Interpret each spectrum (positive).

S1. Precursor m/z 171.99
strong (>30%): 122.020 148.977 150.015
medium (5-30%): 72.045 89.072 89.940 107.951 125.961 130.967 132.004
Reads as iron adduct ion (FeC2H9N2O2Na+). Confidence 0.91. Retention 586 s. Collision energy 30.

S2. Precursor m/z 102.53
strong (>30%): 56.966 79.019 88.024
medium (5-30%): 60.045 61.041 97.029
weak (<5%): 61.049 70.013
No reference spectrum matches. Formula: undetermined. Retention 586 s. Collision energy 30.

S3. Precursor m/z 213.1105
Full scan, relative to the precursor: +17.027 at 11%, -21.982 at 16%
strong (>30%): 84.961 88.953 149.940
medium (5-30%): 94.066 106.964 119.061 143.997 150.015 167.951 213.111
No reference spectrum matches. Formula: undetermined. Fragments with one fitting formula: 119.061 C7H7N2+, 94.066 C6H8N+. Retention 588 s. Collision energy 30.

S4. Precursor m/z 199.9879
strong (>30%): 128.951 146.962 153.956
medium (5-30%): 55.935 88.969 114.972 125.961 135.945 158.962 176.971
Likely inorganic or metal-containing ion. Confidence 0.80. Retention 589 s. Collision energy 30.

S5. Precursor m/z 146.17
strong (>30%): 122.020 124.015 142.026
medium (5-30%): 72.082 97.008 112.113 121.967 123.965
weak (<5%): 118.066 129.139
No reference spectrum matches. Formula: undetermined. Retention 590 s. Collision energy 30.

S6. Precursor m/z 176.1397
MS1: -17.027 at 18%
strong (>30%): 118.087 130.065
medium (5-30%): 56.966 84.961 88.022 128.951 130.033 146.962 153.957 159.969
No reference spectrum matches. Formula: undetermined. Fragments with one fitting formula: 118.087 C5H12NO2+. Retention 590 s. Collision energy 30.

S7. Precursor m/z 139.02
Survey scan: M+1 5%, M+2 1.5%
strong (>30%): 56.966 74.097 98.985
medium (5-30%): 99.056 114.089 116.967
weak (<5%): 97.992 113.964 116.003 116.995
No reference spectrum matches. Formula: undetermined. Retention 590 s. Collision energy 30.

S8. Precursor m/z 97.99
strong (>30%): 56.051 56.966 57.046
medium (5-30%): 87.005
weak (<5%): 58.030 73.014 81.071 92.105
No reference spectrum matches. Formula: undetermined. The spectrum may be mixed. Retention 591 s. Collision energy 30.

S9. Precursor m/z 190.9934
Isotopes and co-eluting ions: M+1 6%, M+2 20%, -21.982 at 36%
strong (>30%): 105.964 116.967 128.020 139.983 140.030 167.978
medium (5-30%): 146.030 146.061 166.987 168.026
Likely inorganic or metal-containing ion. Confidence 0.80. Retention 591 s. Collision energy 30.

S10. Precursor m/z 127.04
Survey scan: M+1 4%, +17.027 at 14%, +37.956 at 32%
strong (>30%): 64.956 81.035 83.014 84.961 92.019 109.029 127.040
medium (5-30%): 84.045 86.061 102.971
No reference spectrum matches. Formula: undetermined. Fragments with one fitting formula: 83.014 C4H3O2+, 81.035 C5H5O+. Retention 591 s. Collision energy 30.

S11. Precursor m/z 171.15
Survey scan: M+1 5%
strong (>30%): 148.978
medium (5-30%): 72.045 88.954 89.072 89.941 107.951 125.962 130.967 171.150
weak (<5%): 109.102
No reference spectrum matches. Formula: undetermined. Fragments with one fitting formula: 89.072 C3H9N2O+, 72.045 C3H6NO+. Retention 591 s. Collision energy 30.

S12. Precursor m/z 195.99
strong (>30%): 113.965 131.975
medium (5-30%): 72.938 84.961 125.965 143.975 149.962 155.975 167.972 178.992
Likely inorganic or metal-containing ion. Confidence 0.80. Retention 592 s. Collision energy 30.

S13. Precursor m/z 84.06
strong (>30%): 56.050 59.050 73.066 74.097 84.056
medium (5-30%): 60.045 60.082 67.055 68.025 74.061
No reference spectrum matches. Formula: undetermined. The spectrum may be mixed. Retention 593 s. Collision energy 30.

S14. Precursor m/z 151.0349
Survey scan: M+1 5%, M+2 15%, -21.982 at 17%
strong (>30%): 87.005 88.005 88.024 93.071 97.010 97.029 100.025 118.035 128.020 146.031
Reads as magnesium adduct ion (MgC5H7N2O2+). Confidence 0.65. Retention 594 s. Collision energy 30.

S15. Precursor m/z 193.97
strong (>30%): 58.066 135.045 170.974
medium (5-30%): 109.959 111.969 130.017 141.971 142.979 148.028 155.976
Likely inorganic or metal-containing ion. Confidence 0.80. Retention 594 s. Collision energy 30.

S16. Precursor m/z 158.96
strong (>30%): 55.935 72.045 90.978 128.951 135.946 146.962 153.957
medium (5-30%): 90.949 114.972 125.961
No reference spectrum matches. Formula: undetermined. Retention 594 s. Collision energy 30.

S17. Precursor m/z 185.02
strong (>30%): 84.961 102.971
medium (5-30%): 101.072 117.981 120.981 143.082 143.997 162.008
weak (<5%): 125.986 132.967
Likely inorganic or metal-containing ion. Confidence 0.80. Retention 595 s. Collision energy 30.

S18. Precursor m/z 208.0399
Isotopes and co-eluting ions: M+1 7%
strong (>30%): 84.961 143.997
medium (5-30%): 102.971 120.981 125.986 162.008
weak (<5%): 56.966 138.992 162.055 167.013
Reads as calcium adduct ion (CaC7H10N3O2+). Confidence 0.80. Retention 595 s. Collision energy 30.

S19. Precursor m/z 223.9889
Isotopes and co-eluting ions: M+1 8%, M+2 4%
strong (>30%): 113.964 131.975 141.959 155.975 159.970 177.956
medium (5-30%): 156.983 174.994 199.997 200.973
Likely inorganic or metal-containing ion. Confidence 0.80. Retention 595 s. Collision energy 30.

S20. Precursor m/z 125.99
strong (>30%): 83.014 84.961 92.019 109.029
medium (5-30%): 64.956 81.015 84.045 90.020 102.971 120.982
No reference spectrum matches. Formula: undetermined. Retention 596 s. Collision energy 30.

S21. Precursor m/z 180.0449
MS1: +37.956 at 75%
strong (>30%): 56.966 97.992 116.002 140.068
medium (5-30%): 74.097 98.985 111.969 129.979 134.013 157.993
Reads as calcium adduct ion (CaC6H10N3O+). Confidence 0.73. Retention 596 s. Collision energy 30.

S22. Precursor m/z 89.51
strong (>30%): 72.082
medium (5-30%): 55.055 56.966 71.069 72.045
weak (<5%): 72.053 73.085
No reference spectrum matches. Formula: undetermined. Retention 597 s. Collision energy 30.

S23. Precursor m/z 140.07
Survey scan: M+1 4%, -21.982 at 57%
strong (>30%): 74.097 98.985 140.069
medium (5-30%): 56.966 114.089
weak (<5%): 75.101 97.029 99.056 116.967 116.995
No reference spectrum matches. Formula: undetermined. Fragments with one fitting formula: 99.056 C4H7N2O+, 74.097 C4H12N+. Retention 597 s. Collision energy 30.

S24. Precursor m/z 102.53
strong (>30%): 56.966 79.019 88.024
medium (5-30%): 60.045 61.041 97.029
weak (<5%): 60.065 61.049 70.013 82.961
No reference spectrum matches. Formula: undetermined. The spectrum may be mixed. Retention 597 s. Collision energy 30.

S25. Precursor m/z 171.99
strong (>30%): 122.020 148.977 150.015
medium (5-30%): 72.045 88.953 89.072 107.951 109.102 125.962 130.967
Reads as iron adduct ion (FeC2H9N2O2Na+). Confidence 0.91. Retention 598 s. Collision energy 30.

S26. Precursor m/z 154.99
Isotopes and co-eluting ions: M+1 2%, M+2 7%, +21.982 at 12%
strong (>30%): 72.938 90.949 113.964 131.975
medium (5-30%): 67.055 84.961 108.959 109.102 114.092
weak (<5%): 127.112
Likely inorganic or metal-containing ion. Confidence 0.80. Retention 598 s. Collision energy 30.

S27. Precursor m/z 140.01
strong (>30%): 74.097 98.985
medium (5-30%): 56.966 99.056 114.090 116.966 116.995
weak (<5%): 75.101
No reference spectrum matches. Formula: undetermined. The spectrum may be mixed. Retention 598 s. Collision energy 30.

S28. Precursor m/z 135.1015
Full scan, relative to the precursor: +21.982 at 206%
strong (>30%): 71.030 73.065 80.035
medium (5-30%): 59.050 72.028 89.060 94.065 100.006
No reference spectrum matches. Formula: undetermined. Fragments with one fitting formula: 89.060 C4H9O2+, 73.065 C4H9O+, 59.050 C3H7O+. Retention 599 s. Collision energy 30.

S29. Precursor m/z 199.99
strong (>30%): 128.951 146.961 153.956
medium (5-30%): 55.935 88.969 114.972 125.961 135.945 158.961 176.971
Likely inorganic or metal-containing ion. Confidence 0.80. Retention 600 s. Collision energy 30.

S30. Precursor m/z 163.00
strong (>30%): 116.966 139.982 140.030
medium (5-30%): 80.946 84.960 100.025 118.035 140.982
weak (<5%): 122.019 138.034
Likely inorganic or metal-containing ion. Confidence 0.80. Retention 600 s. Collision energy 30.

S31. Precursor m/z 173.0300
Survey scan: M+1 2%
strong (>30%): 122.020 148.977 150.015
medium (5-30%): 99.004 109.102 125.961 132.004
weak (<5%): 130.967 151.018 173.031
Likely inorganic or metal-containing ion. This scan alone may not settle the call. Confidence 0.78. Retention 601 s. Collision energy 30.

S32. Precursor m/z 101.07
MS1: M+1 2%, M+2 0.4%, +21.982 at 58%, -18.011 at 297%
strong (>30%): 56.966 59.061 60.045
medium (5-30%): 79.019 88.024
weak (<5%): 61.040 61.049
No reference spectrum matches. Formula: undetermined. Fragments with one fitting formula: 60.045 C2H6NO+, 59.061 C2H7N2+. Retention 601 s. Collision energy 30.

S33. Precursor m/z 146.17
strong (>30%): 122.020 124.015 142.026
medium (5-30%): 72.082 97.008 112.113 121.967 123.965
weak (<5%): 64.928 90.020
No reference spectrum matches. Formula: undetermined. Retention 601 s. Collision energy 30.

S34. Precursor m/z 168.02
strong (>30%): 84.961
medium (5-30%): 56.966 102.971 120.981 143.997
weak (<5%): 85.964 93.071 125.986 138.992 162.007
Likely inorganic or metal-containing ion. Confidence 0.80. Retention 601 s. Collision energy 30.

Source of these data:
Organism or sample type: Zea mays
Acquired on: Thermo Q Exactive Orbitrap
Study design: Maize plants were grown under different temperature regimes (normal, hot day, hot day and hot night). Developing kernels were sampled at several days after pollination.
Method: positive mode
Treatment: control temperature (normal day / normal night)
Material: Maize kernel
Time: 16 days after pollination
This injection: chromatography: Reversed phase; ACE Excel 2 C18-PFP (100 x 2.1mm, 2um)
Study: 2014 Biotron Experiment Metabolites
Repository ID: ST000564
